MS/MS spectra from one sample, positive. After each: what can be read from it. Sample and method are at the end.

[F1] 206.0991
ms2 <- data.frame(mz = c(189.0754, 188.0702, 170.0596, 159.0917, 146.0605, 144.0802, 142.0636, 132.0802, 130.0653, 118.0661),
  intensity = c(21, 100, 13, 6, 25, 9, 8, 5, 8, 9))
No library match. Formula: undetermined. By mass alone: 144.0802 C10H10N+, 130.0653 C9H8N+. Retention 1.3 min.

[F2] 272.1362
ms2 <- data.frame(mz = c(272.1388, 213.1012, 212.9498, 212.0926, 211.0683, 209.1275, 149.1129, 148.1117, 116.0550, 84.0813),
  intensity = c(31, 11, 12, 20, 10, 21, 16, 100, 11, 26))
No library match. Formula: undetermined. By mass alone: 148.1117 C10H14N+, 84.0813 C5H10N+. Retention 1.1 min.

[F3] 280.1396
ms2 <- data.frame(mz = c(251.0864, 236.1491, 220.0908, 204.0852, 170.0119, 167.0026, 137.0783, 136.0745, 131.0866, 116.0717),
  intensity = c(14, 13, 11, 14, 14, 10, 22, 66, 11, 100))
Ion formula probably C11H22NO7+. This scan alone may not settle the call. Retention 1.1 min.

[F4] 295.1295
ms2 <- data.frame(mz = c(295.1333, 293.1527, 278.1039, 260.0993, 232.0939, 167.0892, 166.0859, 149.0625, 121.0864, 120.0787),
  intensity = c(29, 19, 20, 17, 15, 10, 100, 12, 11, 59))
Tentatively Glutamylphenylalanine, NC(CCC(=O)NC(Cc1ccccc1)C(=O)O)C(=O)O (C14H18N2O5, [M+H]+). Likely class: Carboxylic acids and derivatives. Confidence 0.61. Retention 1.9 min.
Peak formulas, by exact mass: 121.0864 C5H13O3+ | 166.0859 C9H12NO2+
Chance of each structure for C14H18N2O5 [M+H]+: Glutamylphenylalanine, NC(CCC(=O)NC(Cc1ccccc1)C(=O)O)C(=O)O, p=0.61 | 4-amino-4-[(1-carboxy-2-phenylethyl)carbamoyl]butanoic acid, NC(CCC(=O)O)C(=O)NC(Cc1ccccc1)C(=O)O, p=0.05 | not listed, p=0.34

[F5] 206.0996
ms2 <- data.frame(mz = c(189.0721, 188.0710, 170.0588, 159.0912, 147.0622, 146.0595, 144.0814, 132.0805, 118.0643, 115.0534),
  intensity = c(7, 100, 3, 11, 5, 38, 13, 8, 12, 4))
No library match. Formula: undetermined. By mass alone: 132.0805 C9H10N+, 118.0643 C8H8N+. Retention 1.4 min.

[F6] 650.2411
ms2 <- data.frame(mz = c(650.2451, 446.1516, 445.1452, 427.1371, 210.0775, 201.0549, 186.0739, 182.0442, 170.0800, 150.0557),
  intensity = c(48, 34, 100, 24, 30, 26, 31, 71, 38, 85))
Ion formula probably C26H40N3O16+. Confidence 0.63. Retention 1.8 min.
Peak formulas, by exact mass: 150.0557 C8H8NO2+ | 170.0800 C8H12NO3+ | 182.0442 C8H8NO4+ | 201.0549 C12H9O3+ | 210.0775 C13H10N2O+• | 427.1371 C23H23O8+ | 445.1452 C18H25N2O11+ | 650.2451 C26H40N3O16+ precursor

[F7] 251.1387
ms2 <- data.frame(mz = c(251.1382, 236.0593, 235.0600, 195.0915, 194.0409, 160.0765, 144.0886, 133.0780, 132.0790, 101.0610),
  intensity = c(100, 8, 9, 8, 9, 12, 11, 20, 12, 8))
Ion formula probably C13H19N2O3+. Retention 1.9 min.

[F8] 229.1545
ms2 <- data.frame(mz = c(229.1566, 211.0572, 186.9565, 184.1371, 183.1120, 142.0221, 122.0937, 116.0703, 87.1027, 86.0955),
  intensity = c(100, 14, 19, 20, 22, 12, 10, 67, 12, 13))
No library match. Tentative formulas, best first: C11H21N2O3+, score 0.10. Losses from the precursor: C2H6O to 183.1120. By mass alone: 116.0703 C5H10NO2+. Retention 1.4 min.

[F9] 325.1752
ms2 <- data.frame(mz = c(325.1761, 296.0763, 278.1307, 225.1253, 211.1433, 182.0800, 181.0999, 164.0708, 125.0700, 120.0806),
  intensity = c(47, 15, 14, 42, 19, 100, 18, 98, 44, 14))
Ion formula probably C16H25N2O5+. Confidence 0.60. Retention 1.9 min.
Peak formulas, by exact mass: 120.0806 C8H10N+ | 125.0700 C6H9N2O+ | 164.0708 C9H10NO2+ | 181.0999 C14H13+ | 182.0800 C9H12NO3+ | 211.1433 C11H19N2O2+ | 325.1761 C16H25N2O5+ precursor

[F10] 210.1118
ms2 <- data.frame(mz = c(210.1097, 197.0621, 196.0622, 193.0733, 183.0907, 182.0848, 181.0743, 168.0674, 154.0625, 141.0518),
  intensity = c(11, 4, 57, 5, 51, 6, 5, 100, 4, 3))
Ion formula probably C11H16NO3+. This scan alone may not settle the call. Much of the strong signal is not assigned to this ion. Retention 1.9 min.

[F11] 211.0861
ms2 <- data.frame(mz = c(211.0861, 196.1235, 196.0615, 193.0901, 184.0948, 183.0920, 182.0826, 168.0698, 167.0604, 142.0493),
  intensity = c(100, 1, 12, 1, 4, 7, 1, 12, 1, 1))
Ion formula C13H11N2O+; adduct and structure open. This scan alone may not settle the call. Retention 1.5 min.

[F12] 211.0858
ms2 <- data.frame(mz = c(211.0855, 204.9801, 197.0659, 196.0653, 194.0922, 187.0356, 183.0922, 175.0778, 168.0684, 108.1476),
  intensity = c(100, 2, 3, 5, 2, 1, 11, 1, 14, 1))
Ion C13H11N2O+, likely [M+H]+ of C13H10N2O; structure open. This scan alone may not settle the call. Confidence 0.89. Retention 1.5 min.
Peak formulas, by exact mass: 168.0684 C11H8N2+• | 183.0922 C12H11N2+ (loss of CO) | 211.0855 C13H11N2O+ precursor
Chance of each structure: Pyocyanin, C[n+]1c2ccccc2nc2c([O-])cccc21 as [M+H]+, p=0.39 | C[n+]1c2ccccc2nc2cc(O)ccc21 as [M]+, p=0.03 | not listed, p=0.58

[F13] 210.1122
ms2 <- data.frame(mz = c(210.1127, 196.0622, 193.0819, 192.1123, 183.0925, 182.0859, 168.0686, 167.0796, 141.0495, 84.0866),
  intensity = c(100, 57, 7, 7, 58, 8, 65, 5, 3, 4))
Ion formula probably C11H16NO3+. This scan alone may not settle the call. Much of the strong signal is not assigned to this ion. Retention 2.0 min.

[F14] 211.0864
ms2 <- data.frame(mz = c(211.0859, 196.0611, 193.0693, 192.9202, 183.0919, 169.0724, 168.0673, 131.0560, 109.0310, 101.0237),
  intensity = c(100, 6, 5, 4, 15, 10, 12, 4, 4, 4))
Ion C13H11N2O+, likely [M+H]+ of C13H10N2O; structure open. Retention 1.5 min.

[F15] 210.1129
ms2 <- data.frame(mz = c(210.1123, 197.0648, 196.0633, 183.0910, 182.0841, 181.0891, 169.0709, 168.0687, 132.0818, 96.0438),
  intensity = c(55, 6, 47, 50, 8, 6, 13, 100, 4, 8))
Ion formula probably C11H16NO3+. This scan alone may not settle the call. Much of the strong signal is not assigned to this ion. Retention 2.0 min.

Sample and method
Organism: Homo sapiens
Mass spectrometer: maXis
Study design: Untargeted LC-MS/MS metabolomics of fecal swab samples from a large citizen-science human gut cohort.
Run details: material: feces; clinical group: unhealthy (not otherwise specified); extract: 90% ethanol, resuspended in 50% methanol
Title: AmericanGut3K dataset
